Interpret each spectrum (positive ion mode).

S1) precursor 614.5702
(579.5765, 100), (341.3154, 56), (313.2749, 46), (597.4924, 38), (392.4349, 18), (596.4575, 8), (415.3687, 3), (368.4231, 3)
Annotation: Composition C37H76NO5+; not identified further. A better scan would help confirm this. Eluted at 1462 s.

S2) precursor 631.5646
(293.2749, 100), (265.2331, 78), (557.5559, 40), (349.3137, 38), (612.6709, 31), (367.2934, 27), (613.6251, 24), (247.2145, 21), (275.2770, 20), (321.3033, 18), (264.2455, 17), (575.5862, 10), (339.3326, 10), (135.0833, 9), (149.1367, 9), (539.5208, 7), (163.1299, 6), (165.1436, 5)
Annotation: Tentative composition C41H75O4+. Some main peaks are unassigned, so the spectrum may be mixed. Eluted at 1464 s.

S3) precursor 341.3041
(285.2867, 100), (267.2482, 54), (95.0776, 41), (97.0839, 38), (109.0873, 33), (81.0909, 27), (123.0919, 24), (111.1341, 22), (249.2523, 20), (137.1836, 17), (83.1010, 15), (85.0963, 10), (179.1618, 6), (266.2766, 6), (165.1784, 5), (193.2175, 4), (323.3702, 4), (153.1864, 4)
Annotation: Tentative composition C21H41O3+. A better scan would help confirm this. Some main peaks are unassigned, so the spectrum may be mixed. Eluted at 1464 s.

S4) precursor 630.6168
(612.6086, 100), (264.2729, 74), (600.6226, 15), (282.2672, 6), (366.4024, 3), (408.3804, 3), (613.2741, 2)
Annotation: A weak lead: Cer 42:2;O2, C42H81NO3, [M+H-H2O]+. A better scan would help confirm this. Estimated probability 0.63. Eluted at 1474 s.
Peak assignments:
612.6086 C42H78NO+ (loss of H2O)

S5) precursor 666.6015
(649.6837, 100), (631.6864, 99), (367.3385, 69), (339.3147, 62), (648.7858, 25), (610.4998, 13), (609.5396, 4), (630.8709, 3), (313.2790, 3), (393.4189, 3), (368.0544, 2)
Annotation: Composition C41H80NO5+; not identified further. A better scan would help confirm this. Some main peaks are unassigned, so the spectrum may be mixed. Eluted at 1464 s.

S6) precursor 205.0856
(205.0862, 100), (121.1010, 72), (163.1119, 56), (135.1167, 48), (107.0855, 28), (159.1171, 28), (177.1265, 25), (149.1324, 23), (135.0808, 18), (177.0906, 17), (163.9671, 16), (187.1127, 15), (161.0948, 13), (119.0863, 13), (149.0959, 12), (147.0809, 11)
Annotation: Composition C12H13O3+; not identified further. A better scan would help confirm this. Eluted at 1450 s.

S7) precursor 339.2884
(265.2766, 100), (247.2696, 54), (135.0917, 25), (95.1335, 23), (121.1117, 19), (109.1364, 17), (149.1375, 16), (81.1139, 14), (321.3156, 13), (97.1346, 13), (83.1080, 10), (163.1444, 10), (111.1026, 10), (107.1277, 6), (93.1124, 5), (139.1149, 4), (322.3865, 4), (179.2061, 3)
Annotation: Composition C21H39O3+; not identified further. A better scan would help confirm this. Some main peaks are unassigned, so the spectrum may be mixed. Eluted at 1465 s.

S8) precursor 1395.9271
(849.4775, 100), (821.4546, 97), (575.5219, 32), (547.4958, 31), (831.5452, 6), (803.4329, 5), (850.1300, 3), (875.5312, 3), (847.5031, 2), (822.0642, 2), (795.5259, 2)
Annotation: Tentative composition C75H138NaO17P2+. A better scan would help confirm this. Some main peaks are unassigned, so the spectrum may be mixed. Eluted at 1472 s.

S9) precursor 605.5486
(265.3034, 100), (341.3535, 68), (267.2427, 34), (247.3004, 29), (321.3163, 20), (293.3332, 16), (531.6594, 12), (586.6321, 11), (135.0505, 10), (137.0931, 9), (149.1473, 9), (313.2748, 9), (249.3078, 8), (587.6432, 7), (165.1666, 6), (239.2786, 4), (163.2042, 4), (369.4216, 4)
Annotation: Tentative composition C39H73O4+. Eluted at 1469 s.

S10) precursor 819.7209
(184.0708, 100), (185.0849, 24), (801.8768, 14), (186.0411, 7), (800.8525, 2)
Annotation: Tentative composition C47H98N2O6P+. What was isolated is the M+2 isotope of that ion. Eluted at 1481 s.

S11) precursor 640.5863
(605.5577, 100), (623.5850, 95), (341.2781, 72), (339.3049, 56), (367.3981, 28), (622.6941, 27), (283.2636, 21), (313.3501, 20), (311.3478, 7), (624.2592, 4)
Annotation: Tentative composition C39H78NO5+. Eluted at 1462 s.

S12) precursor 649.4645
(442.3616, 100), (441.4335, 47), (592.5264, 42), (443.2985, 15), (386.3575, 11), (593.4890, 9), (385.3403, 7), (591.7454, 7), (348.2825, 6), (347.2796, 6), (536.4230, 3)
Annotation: Tentative composition C42H64O3P+. What was isolated is the M+2 isotope of that ion. Eluted at 1487 s.

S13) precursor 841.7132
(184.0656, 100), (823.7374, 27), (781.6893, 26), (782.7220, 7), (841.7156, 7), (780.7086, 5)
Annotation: Likely the lipid SM 44:2;O2 (C49H97N2O6P, [M+H]+). A better scan would help confirm this. Estimated probability 0.76. Eluted at 1466 s.

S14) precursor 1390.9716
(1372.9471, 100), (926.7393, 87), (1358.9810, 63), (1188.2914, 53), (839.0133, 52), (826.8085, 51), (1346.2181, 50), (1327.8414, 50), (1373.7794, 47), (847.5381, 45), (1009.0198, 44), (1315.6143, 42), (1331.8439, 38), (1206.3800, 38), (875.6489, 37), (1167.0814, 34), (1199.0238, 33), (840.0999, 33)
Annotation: Tentative composition C75H142NO17P2+. Eluted at 1469 s.

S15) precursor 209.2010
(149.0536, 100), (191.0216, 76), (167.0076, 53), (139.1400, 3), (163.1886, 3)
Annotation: Composition C13H25N2+; not identified further. A better scan would help confirm this. Some main peaks are unassigned, so the spectrum may be mixed. Eluted at 1452 s.

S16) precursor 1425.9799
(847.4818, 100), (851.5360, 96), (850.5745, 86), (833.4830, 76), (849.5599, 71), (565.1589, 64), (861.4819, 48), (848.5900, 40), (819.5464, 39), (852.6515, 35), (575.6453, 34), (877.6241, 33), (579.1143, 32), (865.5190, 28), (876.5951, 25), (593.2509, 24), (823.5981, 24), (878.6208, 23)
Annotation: Tentative composition C77H144NaO17P2+. A better scan would help confirm this. Some main peaks are unassigned, so the spectrum may be mixed. Eluted at 1482 s.

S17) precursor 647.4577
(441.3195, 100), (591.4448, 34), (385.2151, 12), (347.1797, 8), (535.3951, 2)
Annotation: Tentative composition C42H64O3P+. A better scan would help confirm this. Eluted at 1493 s.

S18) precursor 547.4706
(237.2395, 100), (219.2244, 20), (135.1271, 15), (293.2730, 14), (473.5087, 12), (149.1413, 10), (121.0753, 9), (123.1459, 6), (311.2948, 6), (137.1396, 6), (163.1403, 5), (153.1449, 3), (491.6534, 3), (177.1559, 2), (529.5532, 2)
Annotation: Tentative composition C35H63O4+. A better scan would help confirm this. Some main peaks are unassigned, so the spectrum may be mixed. Eluted at 1469 s.

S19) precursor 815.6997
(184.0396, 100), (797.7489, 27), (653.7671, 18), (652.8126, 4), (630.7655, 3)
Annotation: Tentative composition C47H96N2O6P+. A better scan would help confirm this. Eluted at 1491 s.

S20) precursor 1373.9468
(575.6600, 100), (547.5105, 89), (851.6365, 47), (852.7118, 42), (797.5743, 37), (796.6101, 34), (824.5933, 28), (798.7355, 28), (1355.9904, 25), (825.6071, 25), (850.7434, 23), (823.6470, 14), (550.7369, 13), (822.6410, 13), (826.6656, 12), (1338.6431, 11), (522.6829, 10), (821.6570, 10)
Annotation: Tentative composition C75H139O17P2+. Another ion of the same compound would help confirm this. Some main peaks are unassigned, so the spectrum may be mixed. Eluted at 1467 s.

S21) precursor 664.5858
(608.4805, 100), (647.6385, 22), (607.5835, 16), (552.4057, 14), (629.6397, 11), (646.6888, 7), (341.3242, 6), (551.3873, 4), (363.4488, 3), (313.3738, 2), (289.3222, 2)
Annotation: Reads as inorganic or metal-containing ion. Estimated probability 0.80. Eluted at 1443 s.

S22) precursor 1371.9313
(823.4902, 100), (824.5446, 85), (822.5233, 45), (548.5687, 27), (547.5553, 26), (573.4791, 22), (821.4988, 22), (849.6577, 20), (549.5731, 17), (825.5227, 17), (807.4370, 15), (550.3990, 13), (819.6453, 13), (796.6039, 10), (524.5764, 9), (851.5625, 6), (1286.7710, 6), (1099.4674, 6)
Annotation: Tentative composition C75H137O17P2+. Another ion of the same compound would help confirm this. Some main peaks are unassigned, so the spectrum may be mixed. Eluted at 1445 s.

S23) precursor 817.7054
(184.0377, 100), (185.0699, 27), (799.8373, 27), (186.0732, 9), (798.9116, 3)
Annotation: Likely the lipid SM 42:1;O2 (C47H95N2O6P, [M+H]+). What was isolated is the M+2 isotope of that ion. Estimated probability 0.77. Eluted at 1471 s.

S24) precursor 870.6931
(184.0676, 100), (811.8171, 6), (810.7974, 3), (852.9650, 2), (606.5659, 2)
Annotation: Composition C50H97NO8P+; not identified further. Some main peaks are unassigned, so the spectrum may be mixed. Eluted at 1459 s.

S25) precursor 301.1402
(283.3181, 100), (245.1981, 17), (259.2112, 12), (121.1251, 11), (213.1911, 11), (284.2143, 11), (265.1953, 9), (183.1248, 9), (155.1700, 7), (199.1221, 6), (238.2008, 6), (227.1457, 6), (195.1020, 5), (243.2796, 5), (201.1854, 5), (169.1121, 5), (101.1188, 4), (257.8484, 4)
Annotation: Composition C16H22NaO4+; not identified further. Another ion of the same compound would help confirm this. Some main peaks are unassigned, so the spectrum may be mixed. Eluted at 1479 s.

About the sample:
Sample origin: Homo sapiens
Instrument: LTQ Orbitrap Velos
Preparation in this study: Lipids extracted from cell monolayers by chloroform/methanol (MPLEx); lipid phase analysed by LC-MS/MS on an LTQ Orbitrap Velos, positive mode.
Material: hepatocarcinoma cell line cells
Treatment: Ebola virus infection
Method: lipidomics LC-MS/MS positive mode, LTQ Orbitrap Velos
Time: 48 h
Extract: chloroform/methanol lipid phase (MPLEx)
Study: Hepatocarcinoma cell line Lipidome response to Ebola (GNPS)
